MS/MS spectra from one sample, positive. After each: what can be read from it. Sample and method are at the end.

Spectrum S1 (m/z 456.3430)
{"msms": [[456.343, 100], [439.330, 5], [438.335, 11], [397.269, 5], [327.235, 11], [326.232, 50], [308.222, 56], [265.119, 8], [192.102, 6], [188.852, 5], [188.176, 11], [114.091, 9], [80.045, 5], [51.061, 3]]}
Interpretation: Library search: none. Candidate ion formulas, none certain: C24H46N3O5+, score 0.94. If right, neutral C24H45N3O5, [M+H]+. If C24H46N3O5+: main product ions: 397.269 C21H37N2O5+, 326.232 C18H32NO4+, 308.222 C18H30NO3+, 192.102 C11H14NO2+, 188.176 C9H22N3O+, 114.091 C6H12NO+. Retention 3.4 min.

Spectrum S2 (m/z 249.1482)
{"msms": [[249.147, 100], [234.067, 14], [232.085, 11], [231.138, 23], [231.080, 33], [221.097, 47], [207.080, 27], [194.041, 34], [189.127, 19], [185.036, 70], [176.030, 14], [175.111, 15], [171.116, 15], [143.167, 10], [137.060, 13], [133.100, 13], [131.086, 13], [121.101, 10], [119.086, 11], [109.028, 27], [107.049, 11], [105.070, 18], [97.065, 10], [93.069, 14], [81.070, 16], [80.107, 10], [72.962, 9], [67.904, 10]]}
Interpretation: Composition C15H21O3+; not identified further. Retention 3.4 min.

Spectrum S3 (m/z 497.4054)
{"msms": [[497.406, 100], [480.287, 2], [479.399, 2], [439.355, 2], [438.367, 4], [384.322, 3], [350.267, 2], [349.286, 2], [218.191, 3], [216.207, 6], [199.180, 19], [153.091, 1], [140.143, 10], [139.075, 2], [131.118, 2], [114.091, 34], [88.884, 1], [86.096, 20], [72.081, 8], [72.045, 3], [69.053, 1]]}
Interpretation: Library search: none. Candidate ion formulas, none certain: C27H53N4O4+, score 0.33. Low-mass fragments fit 140.143 C9H18N+, 139.075 C8H11O2+, 131.118 C6H15N2O+, 114.091 C6H12NO+, 86.096 C5H12N+, 72.081 C4H10N+, 72.045 C3H6NO+. Retention 3.4 min.

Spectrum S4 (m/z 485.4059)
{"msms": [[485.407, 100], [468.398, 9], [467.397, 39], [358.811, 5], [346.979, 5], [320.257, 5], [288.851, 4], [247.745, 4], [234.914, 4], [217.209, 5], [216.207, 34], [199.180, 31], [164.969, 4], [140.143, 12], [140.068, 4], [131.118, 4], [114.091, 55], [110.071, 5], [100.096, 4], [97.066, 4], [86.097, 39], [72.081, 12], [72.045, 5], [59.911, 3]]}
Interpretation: Ion formula probably C26H53N4O4+. Estimated probability 0.55. Retention 3.5 min.
Fragment ions: m/z 72.045 C3H6NO+ | m/z 72.081 C4H10N+ | m/z 86.097 C5H12N+ | m/z 110.071 C5H8N3+ | m/z 114.091 C6H12NO+ | m/z 131.118 C6H15N2O+ | m/z 140.143 C9H18N+ | m/z 199.180 C11H23N2O+ | m/z 216.207 C11H26N3O+ | m/z 485.407 C26H53N4O4+ precursor

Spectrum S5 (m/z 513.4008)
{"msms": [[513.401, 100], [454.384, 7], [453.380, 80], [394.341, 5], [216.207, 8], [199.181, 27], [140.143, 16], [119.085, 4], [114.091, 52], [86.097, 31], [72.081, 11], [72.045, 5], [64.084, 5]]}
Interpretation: Ion formula probably C27H53N4O5+. Estimated probability 0.55. Retention 3.5 min.
Fragment ions: m/z 72.045 C3H6NO+ | m/z 72.081 C4H10N+ | m/z 86.097 C5H12N+ | m/z 114.091 C6H12NO+ | m/z 119.085 C9H11+ | m/z 140.143 C9H18N+ | m/z 199.181 C11H23N2O+ | m/z 216.207 C11H26N3O+ | m/z 453.380 C25H49N4O3+ (C2H4O2 lost) | m/z 513.401 C27H53N4O5+ precursor

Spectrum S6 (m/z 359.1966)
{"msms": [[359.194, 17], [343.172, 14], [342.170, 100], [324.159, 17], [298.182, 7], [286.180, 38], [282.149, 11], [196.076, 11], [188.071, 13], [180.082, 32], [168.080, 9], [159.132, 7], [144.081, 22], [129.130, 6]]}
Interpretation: C20H27N2O4+; most likely C20H26N2O4 as [M+H]+. No structure assigned. Estimated probability 0.86. Retention 3.5 min.
Fragment ions: m/z 144.081 C10H10N+ | m/z 168.080 C12H10N+ | m/z 180.082 C13H10N+ | m/z 188.071 C11H10NO2+ | m/z 196.076 C13H10NO+ | m/z 282.149 C18H20NO2+ (C2H7NO2 lost) | m/z 286.180 C18H24NO2+ (C2H3NO2 lost) | m/z 324.159 C20H22NO3+ (H2O + NH3 lost) | m/z 342.170 C20H24NO4+ (NH3 lost) | m/z 359.194 C20H27N2O4+ precursor
Candidates for C20H26N2O4 [M+H]+, with the chance of each: O=C(O)CCCCCCCC1NC(C(=O)O)Cc2c1[nH]c1ccccc21 (in silico), p=17% | none of these, p=83%

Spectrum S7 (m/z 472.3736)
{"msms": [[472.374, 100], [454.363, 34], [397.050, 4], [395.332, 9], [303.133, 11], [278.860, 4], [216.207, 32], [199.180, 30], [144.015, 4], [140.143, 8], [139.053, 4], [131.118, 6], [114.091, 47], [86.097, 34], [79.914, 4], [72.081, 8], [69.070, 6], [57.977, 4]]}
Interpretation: C25H50N3O5+; most likely C25H49N3O5 as [M+H]+. No structure assigned. A better scan would help confirm this. Estimated probability 0.75. Retention 3.5 min.
Fragment ions: m/z 69.070 C5H9+ | m/z 72.081 C4H10N+ | m/z 86.097 C5H12N+ | m/z 114.091 C6H12NO+ | m/z 131.118 C6H15N2O+ | m/z 140.143 C9H18N+ | m/z 199.180 C11H23N2O+ | m/z 216.207 C11H26N3O+ | m/z 454.363 C25H48N3O4+ (H2O lost) | m/z 472.374 C25H50N3O5+ precursor

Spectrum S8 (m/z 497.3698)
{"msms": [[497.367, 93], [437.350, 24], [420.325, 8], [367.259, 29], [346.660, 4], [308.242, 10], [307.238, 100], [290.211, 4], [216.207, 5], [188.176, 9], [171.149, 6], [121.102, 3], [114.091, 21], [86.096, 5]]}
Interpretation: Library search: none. Candidate ion formulas, none certain: C26H49N4O5+, score 0.28. Neutral losses: C2H4O2 to 437.350. Low-mass fragments fit 171.149 C9H19N2O+, 114.091 C6H12NO+, 86.096 C5H12N+. Retention 3.6 min.

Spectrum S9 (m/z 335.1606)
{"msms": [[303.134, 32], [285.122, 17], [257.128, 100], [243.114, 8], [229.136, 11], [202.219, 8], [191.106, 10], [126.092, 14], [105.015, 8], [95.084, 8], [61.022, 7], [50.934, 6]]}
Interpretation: C17H23N2O5+; most likely C17H22N2O5 as [M+H]+. No structure assigned. Estimated probability 0.88. Retention 3.6 min.
Fragment ions: m/z 126.092 C7H12NO+ | m/z 191.106 C12H15O2+ | m/z 257.128 C15H17N2O2+ (C2H6O3 lost) | m/z 303.134 C16H19N2O4+ (CH4O lost)

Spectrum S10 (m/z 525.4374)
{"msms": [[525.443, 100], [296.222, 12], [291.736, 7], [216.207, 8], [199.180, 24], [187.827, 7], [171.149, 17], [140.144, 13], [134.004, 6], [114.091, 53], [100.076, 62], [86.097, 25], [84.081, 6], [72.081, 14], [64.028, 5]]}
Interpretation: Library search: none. Candidate ion formulas, none certain: C29H57N4O4+, score 0.53. If right, neutral C29H56N4O4, [M+H]+. If C29H57N4O4+: fragments: 296.222 C17H30NO3+, 216.207 C11H26N3O+, 199.180 C11H23N2O+, 171.149 C9H19N2O+, 140.144 C9H18N+, 114.091 C6H12NO+, 100.076 C5H10NO+, 86.097 C5H12N+, 84.081 C5H10N+, 72.081 C4H10N+. Retention 3.9 min.

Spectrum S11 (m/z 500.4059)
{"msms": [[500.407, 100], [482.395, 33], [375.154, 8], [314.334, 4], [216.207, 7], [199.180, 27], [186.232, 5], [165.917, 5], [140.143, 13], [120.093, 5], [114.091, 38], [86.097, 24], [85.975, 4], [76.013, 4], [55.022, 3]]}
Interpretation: Ion formula probably C27H54N3O5+. Estimated probability 0.51. Retention 3.9 min.
Fragment ions: m/z 86.097 C5H12N+ | m/z 114.091 C6H12NO+ | m/z 120.093 C9H12+• | m/z 140.143 C9H18N+ | m/z 199.180 C11H23N2O+ | m/z 216.207 C11H26N3O+ | m/z 482.395 C27H52N3O4+ (H2O lost) | m/z 500.407 C27H54N3O5+ precursor

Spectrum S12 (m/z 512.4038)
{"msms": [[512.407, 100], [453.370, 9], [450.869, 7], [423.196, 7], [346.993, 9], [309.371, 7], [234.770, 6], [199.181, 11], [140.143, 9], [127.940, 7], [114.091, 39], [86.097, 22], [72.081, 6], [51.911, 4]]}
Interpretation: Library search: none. No confident formula. Low-mass fragments fit 140.143 C9H18N+, 114.091 C6H12NO+, 86.097 C5H12N+, 72.081 C4H10N+. Retention 4.0 min.

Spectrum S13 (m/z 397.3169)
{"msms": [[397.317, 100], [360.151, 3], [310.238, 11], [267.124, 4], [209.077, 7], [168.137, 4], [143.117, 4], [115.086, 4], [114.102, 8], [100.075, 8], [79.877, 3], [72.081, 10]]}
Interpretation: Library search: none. Candidate ion formulas, none certain: C21H41N4O3+, score 0.33. Low-mass fragments fit 115.086 C5H11N2O+, 114.102 C5H12N3+, 100.075 C5H10NO+, 72.081 C4H10N+. Retention 4.0 min.

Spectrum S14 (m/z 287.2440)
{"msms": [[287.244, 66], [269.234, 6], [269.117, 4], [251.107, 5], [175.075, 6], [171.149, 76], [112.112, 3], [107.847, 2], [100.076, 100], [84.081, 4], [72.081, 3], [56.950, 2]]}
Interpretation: [M+H]+ of C14H30N4O2, probably N1,N12-Diacetylspermine, CC(=O)NCCCNCCCCNCCCNC(C)=O. Class: Carboximidic acids and derivatives. Estimated probability 0.72. Retention 4.1 min.
Fragment ions: m/z 100.076 C5H10NO+ | m/z 171.149 C9H19N2O+ | m/z 269.234 C14H29N4O+ (H2O lost) | m/z 287.244 C14H31N4O2+ precursor
Candidates for C14H30N4O2 [M+H]+, with the chance of each: N1,N12-Diacetylspermine, CC(=O)NCCCNCCCCNCCCNC(C)=O, p=72% | none of these, p=28%

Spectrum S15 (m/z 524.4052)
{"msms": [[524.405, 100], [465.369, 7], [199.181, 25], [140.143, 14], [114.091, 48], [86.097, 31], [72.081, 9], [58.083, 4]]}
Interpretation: Ion formula probably C29H54N3O5+. Another ion of the same compound would help confirm this. Estimated probability 0.73. Retention 4.1 min.
Fragment ions: m/z 72.081 C4H10N+ | m/z 86.097 C5H12N+ | m/z 114.091 C6H12NO+ | m/z 140.143 C9H18N+ | m/z 199.181 C11H23N2O+ | m/z 465.369 C27H49N2O4+ (C2H5NO lost) | m/z 524.405 C29H54N3O5+ precursor

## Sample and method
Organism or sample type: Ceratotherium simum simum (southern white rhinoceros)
Acquired on: Q Exactive
Preparation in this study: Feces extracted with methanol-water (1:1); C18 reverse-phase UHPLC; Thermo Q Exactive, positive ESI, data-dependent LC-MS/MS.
Health: healthy
Setting: zoo
Latitude and longitude as deposited: 32.88 N, 117.23 W
Extract: methanol-water (1:1)
Sex: female
Method: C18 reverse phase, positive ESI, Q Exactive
Material: feces
Title: SD Zoo - Rhino fecal samples 2019
